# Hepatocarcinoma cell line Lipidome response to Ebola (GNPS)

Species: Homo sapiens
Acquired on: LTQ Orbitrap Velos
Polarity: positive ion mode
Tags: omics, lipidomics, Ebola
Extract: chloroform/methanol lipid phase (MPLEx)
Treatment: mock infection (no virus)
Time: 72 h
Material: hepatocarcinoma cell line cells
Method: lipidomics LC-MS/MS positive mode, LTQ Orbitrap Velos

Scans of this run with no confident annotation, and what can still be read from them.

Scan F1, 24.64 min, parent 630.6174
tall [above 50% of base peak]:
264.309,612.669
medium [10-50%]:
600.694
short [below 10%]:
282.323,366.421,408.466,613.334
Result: Composition C42H80NO2+; not identified further. A better scan would help confirm this. Some main peaks are unassigned, so the spectrum may be mixed.

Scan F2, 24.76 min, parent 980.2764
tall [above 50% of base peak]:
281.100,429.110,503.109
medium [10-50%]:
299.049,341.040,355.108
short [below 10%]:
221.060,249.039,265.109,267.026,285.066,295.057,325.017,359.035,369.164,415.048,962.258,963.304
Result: Likely siloxane background ion. A better scan would help confirm this. (p = 0.93)

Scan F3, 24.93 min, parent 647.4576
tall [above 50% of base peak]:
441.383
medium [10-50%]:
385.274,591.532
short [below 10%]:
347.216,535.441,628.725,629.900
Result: Tentative composition C42H64O3P+. A better scan would help confirm this.

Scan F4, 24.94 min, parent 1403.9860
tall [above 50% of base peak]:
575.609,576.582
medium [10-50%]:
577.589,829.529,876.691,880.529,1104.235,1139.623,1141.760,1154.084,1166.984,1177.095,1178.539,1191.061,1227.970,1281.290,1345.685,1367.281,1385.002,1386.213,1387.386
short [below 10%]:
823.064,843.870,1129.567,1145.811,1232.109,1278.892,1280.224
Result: Tentative composition C77H145O17P2+. Another ion of the same compound would help confirm this. Some main peaks are unassigned, so the spectrum may be mixed.

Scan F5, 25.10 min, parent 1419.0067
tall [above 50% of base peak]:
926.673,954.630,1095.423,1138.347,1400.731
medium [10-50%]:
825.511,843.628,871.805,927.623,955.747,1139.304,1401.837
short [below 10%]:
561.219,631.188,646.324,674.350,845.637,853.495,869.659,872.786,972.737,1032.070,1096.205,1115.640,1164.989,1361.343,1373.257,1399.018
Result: Tentative composition C77H146NO17P2+. Another ion of the same compound would help confirm this.

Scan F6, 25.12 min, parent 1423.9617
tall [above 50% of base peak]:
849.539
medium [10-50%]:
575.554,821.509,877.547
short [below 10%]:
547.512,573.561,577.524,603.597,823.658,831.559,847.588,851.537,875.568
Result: Tentative composition C77H142NaO17P2+. A better scan would help confirm this. Some main peaks are unassigned, so the spectrum may be mixed.

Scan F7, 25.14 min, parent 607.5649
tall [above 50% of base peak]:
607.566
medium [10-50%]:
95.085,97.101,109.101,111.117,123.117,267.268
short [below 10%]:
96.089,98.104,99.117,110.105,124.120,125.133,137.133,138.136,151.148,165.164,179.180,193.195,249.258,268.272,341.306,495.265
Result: Fragment formulas: 109.101 C8H13+, 97.101 C7H13+, 95.085 C7H11+. Composition C39H75O4+; not identified further. Likely class: Glycerolipids. (p = 1.00)

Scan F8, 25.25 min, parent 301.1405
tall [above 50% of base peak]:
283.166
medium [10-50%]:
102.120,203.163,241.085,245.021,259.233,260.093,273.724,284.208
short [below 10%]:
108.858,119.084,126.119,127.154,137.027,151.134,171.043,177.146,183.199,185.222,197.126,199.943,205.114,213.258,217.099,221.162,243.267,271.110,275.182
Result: Tentative composition C16H22NaO4+. A better scan would help confirm this.

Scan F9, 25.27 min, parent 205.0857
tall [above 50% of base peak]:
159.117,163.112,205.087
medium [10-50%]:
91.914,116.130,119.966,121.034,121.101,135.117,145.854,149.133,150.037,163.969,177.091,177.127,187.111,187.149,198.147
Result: Losses from the precursor: CO to 177.091. Tentative composition C12H13O3+. A better scan would help confirm this.

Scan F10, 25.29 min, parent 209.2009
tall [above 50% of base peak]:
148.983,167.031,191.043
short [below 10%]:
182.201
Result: Composition C13H25N2+; not identified further. A better scan would help confirm this. Some main peaks are unassigned, so the spectrum may be mixed.

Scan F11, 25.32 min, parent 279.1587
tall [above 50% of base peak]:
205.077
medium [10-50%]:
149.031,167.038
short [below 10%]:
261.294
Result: Composition C16H23O4+; not identified further. A better scan would help confirm this. Some main peaks are unassigned, so the spectrum may be mixed.

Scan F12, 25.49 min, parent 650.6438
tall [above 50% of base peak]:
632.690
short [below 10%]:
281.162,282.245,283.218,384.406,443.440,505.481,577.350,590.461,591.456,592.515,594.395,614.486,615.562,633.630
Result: Tentative composition C42H84NO3+. A better scan would help confirm this. Some main peaks are unassigned, so the spectrum may be mixed.

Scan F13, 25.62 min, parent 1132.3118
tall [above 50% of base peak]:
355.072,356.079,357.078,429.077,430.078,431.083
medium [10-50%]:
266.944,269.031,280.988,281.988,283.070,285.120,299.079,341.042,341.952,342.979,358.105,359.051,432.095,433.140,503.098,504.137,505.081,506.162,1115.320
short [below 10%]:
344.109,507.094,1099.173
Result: Likely siloxane background ion. A better scan would help confirm this. (p = 0.93)

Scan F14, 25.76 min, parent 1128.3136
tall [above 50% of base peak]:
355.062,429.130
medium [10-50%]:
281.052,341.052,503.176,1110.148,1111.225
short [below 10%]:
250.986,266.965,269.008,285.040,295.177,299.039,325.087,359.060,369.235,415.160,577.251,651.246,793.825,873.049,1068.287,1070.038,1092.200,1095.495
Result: Likely siloxane background ion. A better scan would help confirm this. (p = 0.93)

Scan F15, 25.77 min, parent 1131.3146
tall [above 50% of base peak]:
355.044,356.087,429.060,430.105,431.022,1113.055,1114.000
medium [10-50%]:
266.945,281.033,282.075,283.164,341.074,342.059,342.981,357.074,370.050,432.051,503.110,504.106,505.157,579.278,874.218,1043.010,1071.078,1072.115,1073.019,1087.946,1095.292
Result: Tentative composition C50H60NaO28+. (p = 0.51)

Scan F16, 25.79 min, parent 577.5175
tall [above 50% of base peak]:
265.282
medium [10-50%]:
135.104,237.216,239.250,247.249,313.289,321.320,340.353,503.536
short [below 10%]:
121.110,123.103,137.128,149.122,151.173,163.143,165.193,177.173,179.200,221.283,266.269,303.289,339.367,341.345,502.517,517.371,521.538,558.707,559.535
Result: Tentative composition C37H69O4+. A better scan would help confirm this.

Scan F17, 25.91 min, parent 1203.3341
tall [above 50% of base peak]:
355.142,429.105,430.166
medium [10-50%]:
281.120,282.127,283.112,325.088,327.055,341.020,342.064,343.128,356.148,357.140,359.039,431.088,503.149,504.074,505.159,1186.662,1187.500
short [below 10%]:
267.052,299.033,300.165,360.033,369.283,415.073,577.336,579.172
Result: Likely siloxane background ion. A better scan would help confirm this. (p = 0.93)

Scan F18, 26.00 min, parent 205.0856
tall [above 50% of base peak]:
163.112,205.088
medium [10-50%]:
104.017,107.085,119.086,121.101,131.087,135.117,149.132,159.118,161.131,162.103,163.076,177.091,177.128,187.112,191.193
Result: Losses from the precursor: CO to 177.091, C2H2O to 163.076, C2H2O3 to 131.087, C3H2O3 to 119.086. Tentative composition C12H13O3+. A better scan would help confirm this.

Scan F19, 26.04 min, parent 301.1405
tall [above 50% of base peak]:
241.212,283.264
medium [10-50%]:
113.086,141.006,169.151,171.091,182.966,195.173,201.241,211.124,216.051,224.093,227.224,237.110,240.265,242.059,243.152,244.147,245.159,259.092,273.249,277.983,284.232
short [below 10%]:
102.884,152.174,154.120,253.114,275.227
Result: By mass alone: 171.091 C11H11N2+. No confident formula. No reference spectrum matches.
